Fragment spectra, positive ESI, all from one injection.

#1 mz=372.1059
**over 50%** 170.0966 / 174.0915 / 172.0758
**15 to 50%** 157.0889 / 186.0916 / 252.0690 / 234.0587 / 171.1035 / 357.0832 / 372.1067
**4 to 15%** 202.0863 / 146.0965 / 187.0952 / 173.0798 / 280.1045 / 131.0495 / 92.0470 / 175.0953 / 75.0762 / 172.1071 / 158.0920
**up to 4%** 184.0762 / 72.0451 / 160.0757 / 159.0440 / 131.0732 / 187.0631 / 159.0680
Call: Fragments with one fitting formula: 146.0965 C10H12N+. tR 10.9 min.

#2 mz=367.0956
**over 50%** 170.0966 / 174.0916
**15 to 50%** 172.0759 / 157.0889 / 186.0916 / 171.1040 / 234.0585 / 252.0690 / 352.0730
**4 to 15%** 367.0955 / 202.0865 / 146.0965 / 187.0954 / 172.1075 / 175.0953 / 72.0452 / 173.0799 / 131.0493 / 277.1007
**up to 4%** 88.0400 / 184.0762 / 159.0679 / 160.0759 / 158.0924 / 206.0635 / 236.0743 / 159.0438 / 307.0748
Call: Tentatively CN(C)c1cccc2c(S(=O)(=O)NC(CC(=O)O)C(=O)O)cccc12 (C16H18N2O6S, [M+H]+). tR 10.9 min.
Structure candidates for C16H18N2O6S [M+H]+, most likely first: CN(C)c1cccc2c(S(=O)(=O)NC(CC(=O)O)C(=O)O)cccc12 0.53 | CN(C)c1cccc2c(S(=O)(=O)N(CC(=O)O)CC(=O)O)cccc12 0.06 | something else 0.41
Annotated peaks: 72.0452 C3H6NO+ | 131.0493 C9H7O+ | 146.0965 C10H12N+ | 157.0889 C11H11N+• | 172.0759 C11H10NO+ | 174.0916 C11H12NO+ | 186.0916 C12H12NO+ | 202.0865 C12H12NO2+ | 234.0585 C12H12NO2S+ | 252.0690 C12H14NO3S+ | 352.0730 C15H16N2O6S+• | 367.0955 C16H19N2O6S+ precursor

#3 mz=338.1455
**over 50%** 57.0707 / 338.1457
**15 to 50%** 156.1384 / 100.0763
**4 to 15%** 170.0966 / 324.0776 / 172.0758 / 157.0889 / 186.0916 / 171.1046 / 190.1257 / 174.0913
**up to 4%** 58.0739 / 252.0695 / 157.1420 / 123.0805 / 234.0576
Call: Fragments with one fitting formula: 100.0763 C5H10NO+. tR 11.0 min.

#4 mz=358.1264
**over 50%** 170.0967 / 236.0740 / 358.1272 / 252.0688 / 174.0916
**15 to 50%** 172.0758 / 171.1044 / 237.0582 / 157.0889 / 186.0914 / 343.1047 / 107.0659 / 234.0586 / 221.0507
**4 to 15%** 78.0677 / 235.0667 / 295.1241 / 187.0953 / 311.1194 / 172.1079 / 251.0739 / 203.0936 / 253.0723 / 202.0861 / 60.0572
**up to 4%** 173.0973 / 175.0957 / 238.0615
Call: Fragments with one fitting formula: 174.0916 C11H12NO+. tR 11.5 min.

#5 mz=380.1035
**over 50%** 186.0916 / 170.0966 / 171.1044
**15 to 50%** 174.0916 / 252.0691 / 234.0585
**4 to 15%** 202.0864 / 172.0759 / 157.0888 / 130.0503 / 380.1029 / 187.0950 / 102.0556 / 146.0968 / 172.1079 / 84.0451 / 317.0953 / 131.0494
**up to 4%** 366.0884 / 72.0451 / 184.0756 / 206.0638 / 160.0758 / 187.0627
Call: Fragments with one fitting formula: 146.0968 C10H12N+, 130.0503 C5H8NO3+, 102.0556 C4H8NO2+, 84.0451 C4H6NO+. tR 10.7 min.

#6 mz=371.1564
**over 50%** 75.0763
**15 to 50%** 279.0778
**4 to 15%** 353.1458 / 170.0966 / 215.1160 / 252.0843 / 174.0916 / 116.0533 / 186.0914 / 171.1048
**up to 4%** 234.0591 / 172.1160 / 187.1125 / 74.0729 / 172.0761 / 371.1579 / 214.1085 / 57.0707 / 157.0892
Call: Precursor loses H2O to 353.1458. Fragments with one fitting formula: 174.0916 C11H12NO+. tR 11.2 min.

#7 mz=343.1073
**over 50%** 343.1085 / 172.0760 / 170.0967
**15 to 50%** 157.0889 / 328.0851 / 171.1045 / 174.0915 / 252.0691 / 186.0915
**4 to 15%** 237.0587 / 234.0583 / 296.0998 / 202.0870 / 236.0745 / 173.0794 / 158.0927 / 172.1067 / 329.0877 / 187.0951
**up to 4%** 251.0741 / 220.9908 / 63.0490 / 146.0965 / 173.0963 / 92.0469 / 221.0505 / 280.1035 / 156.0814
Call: Likely calcium adduct ion: CaC15H22NO4Na+. tR 10.2 min.

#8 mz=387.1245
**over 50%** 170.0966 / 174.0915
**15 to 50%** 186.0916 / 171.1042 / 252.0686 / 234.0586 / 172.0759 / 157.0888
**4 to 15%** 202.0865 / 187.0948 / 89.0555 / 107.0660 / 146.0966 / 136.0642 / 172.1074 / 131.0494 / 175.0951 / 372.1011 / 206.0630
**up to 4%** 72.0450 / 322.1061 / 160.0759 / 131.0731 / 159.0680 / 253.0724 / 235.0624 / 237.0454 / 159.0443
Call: Fragments with one fitting formula: 172.0759 C11H10NO+, 146.0966 C10H12N+. tR 10.7 min.

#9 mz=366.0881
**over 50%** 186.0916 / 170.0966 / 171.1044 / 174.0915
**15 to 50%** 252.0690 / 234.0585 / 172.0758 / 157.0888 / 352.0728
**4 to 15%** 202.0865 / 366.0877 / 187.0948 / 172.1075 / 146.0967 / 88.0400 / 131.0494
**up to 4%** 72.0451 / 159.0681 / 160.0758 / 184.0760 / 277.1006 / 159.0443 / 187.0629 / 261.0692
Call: Likely calcium adduct ion: CaC10H22N4O6S+. tR 10.9 min.

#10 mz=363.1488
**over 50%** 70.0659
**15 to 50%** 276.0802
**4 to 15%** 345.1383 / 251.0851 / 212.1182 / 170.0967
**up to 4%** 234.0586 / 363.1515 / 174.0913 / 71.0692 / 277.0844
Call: Tentative composition C17H23N4O3S+. tR 11.1 min.
Annotated peaks: 70.0659 C4H8N+ | 212.1182 C13H14N3+ | 251.0851 C12H15N2O2S+ | 363.1515 C17H23N4O3S+ precursor

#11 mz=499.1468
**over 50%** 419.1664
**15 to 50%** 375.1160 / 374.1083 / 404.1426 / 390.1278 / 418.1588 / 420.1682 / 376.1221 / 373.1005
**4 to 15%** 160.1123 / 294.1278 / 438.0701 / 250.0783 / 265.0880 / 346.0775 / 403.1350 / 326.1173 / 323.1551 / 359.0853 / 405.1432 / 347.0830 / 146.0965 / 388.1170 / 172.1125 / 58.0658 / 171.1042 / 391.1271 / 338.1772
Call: Fragments with one fitting formula: 172.1125 C12H14N+, 160.1123 C11H14N+, 146.0965 C10H12N+, 58.0658 C3H8N+. tR 12.1 min.

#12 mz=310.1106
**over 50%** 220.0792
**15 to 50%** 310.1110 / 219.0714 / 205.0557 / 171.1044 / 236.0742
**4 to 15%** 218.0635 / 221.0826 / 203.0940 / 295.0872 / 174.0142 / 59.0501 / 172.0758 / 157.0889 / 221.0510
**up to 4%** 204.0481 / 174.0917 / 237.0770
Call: Tentative composition C15H20NO4S+. tR 10.4 min.
Annotated peaks: 59.0501 C3H7O+ | 172.0758 C11H10NO+ | 205.0557 C11H11NOS+• | 218.0635 C12H12NOS+ loss of C3H8O3 | 219.0714 C12H13NOS+• | 220.0792 C12H14NOS+ loss of C3H6O3 | 236.0742 C12H14NO2S+ loss of C3H6O2 | 310.1110 C15H20NO4S+ precursor

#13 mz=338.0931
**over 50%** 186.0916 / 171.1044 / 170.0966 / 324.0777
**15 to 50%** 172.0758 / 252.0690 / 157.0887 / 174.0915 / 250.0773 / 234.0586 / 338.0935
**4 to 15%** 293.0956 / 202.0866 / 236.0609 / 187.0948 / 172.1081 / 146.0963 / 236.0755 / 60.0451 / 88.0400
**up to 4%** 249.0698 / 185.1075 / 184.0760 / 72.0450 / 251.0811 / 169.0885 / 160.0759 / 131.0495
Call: Likely calcium adduct ion: CaC9H22N4O5S+. tR 10.3 min.

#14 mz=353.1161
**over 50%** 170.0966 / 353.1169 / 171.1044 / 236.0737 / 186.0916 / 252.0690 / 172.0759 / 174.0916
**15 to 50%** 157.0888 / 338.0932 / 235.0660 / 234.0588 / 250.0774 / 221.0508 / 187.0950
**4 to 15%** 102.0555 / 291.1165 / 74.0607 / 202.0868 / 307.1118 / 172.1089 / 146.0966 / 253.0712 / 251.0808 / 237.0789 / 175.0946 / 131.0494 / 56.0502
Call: Likely calcium adduct ion: CaC12H26N2O5Cl+. tR 11.5 min.

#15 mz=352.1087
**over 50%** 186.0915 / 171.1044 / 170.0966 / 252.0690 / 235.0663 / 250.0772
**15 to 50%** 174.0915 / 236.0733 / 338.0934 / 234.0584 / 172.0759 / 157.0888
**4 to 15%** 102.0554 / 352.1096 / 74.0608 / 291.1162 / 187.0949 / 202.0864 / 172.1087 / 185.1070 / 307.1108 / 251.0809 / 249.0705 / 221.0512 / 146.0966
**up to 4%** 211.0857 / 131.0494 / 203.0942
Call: Likely calcium adduct ion: CaC10H24N4O5S+. tR 11.7 min.

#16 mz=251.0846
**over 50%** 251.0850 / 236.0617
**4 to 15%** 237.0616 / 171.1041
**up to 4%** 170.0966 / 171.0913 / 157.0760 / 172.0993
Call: [M+H]+ of C12H14N2O2S, probably Dansylamide, CN(C)c1cccc2c(S(N)(=O)=O)cccc12. tR 12.2 min.
Structure candidates for C12H14N2O2S [M+H]+, most likely first: Dansylamide, CN(C)c1cccc2c(S(N)(=O)=O)cccc12 0.78 | something else 0.22
Annotated peaks: 236.0617 C11H12N2O2S+• | 251.0850 C12H15N2O2S+ precursor

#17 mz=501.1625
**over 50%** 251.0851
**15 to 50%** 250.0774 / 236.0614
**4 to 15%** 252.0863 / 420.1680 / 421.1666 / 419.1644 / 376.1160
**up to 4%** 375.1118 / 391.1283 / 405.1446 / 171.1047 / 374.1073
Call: [2M+H]+ of C12H14N2O2S, probably Dansylamide, CN(C)c1cccc2c(S(N)(=O)=O)cccc12. Another ion of the same compound would help confirm this. tR 12.5 min.
Annotated peaks: 236.0614 C11H12N2O2S+• | 250.0774 C12H14N2O2S+• | 251.0851 C12H15N2O2S+ | 376.1160 C18H22N3O2S2+

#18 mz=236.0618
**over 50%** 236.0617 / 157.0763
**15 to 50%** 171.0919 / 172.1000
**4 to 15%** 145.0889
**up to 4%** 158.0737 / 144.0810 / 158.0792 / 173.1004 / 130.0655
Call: Fragments with one fitting formula: 157.0763 C10H9N2+. tR 12.6 min.

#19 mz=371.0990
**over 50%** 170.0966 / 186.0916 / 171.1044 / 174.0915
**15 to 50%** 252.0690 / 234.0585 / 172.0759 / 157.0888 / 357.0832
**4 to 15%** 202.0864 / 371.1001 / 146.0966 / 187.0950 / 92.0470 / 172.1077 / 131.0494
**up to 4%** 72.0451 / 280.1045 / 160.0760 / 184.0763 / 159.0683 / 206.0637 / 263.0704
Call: Fragments with one fitting formula: 146.0966 C10H12N+. tR 10.8 min.

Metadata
Source given for the study: environmental samples
Method: amino acid targeted analysis
Material: fracking fluid
Dataset: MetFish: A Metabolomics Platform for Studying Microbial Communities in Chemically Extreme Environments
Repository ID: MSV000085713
